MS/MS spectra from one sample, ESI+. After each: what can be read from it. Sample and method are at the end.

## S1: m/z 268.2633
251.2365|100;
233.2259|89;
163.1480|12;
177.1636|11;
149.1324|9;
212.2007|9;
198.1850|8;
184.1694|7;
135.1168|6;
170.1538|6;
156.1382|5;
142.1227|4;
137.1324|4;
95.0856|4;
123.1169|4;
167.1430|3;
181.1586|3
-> Small ions: 170.1538 C10H20NO+, 156.1382 C9H18NO+. tR 1164 s.

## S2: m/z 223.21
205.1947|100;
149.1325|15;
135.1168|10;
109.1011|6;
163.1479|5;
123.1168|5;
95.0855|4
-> Not annotated. tR 1018 s.

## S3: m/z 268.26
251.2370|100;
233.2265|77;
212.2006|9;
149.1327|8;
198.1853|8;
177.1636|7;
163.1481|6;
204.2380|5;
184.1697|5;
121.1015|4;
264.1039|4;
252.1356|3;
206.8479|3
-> Unassigned. tR 1222 s.

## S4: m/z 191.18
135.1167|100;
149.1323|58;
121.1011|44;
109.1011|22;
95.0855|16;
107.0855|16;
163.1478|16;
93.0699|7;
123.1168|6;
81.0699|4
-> Small ions: 163.1478 C12H19+, 149.1323 C11H17+, 135.1167 C10H15+, 123.1168 C9H15+, 121.1011 C9H13+, 109.1011 C8H13+, 107.0855 C8H11+, 95.0855 C7H11+, 93.0699 C7H9+. tR 919 s.

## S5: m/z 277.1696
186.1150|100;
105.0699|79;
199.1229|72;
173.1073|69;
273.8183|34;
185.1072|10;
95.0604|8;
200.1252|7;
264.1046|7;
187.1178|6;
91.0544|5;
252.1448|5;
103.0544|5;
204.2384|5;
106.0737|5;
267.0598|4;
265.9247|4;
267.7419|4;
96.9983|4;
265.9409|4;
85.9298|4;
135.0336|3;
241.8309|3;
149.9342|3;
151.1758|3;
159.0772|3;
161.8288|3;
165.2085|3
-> Small ions: 173.1073 C11H13N2+, 105.0699 C8H9+, 95.0604 C5H7N2+, 91.0544 C7H7+. tR 1038 s.

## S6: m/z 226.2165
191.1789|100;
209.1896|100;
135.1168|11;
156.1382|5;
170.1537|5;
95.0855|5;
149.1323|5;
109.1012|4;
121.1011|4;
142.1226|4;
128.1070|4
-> Small ions: 170.1537 C10H20NO+, 156.1382 C9H18NO+. tR 918 s.

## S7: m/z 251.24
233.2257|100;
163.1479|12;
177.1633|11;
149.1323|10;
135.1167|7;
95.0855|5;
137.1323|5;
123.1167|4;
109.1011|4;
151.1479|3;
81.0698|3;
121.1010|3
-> Unassigned. tR 1160 s.

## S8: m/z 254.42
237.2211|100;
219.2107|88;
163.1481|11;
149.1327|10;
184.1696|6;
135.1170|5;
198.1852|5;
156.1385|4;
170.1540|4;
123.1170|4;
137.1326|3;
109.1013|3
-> No confident match or formula. tR 1123 s.

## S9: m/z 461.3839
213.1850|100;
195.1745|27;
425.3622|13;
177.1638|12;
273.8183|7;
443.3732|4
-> Unknown. tR 949 s.

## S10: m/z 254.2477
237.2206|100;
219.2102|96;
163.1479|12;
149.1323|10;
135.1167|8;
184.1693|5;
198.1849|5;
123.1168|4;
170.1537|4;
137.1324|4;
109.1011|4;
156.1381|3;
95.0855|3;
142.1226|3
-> No confident match or formula. tR 1117 s.

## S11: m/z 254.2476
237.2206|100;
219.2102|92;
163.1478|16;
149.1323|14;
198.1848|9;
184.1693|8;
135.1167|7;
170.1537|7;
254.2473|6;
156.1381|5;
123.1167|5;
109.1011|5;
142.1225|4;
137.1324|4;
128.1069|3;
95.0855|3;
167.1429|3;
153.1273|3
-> Small ions: 170.1537 C10H20NO+, 156.1381 C9H18NO+, 123.1167 C9H15+. tR 1054 s.

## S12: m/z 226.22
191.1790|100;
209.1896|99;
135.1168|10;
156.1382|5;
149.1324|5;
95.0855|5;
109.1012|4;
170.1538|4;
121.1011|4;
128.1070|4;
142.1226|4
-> Unassigned. tR 917 s.

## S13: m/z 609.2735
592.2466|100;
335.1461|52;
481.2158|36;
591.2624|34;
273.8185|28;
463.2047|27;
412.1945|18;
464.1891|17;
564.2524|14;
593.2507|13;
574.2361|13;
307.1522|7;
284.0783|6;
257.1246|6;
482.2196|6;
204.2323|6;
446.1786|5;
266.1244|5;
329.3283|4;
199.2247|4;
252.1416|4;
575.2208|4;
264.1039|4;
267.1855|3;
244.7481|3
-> Unassigned. tR 938 s.

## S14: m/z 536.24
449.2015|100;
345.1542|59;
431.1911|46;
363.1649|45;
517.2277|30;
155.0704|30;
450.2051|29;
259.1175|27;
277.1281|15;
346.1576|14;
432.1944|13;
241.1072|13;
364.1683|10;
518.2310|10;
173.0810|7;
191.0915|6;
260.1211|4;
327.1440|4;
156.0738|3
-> Small ions: 173.0810 C8H13O4+, 155.0704 C8H11O3+. tR 902 s.

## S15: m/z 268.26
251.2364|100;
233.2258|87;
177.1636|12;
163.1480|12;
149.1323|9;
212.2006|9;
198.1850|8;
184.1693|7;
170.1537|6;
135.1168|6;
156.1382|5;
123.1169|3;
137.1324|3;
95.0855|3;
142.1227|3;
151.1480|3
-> No annotation. tR 1159 s.

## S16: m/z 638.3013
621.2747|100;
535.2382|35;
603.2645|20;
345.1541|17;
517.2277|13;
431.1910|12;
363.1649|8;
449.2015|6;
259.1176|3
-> No annotation. tR 987 s.

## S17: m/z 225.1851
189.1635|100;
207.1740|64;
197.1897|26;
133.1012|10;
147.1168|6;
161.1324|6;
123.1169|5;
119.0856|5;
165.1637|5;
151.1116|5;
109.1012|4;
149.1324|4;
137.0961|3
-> Small ions: 123.1169 C9H15+. tR 1337 s.

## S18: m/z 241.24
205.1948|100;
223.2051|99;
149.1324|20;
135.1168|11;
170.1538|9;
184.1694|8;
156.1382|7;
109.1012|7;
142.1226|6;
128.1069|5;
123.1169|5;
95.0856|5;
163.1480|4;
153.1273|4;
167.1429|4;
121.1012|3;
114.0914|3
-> Small ions: 170.1538 C10H20NO+. tR 963 s.

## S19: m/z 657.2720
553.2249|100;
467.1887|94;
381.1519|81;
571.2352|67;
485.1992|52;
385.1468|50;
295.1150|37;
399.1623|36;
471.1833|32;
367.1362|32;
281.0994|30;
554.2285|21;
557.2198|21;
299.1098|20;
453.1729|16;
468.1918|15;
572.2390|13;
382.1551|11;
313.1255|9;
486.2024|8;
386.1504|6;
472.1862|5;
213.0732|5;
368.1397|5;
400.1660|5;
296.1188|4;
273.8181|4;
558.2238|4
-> Unknown. tR 1051 s.

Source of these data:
Source given for the study: Bacteria
Instrument: LTQ Orbitrap
Preparation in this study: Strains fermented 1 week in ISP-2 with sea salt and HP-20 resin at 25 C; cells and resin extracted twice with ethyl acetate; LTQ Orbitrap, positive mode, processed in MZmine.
This injection: medium: ISP-2 broth with sea salt; strain: isolate KP130; method: LTQ Orbitrap positive mode; material: fermentation extract (cells and resin, ethyl acetate)
Dataset: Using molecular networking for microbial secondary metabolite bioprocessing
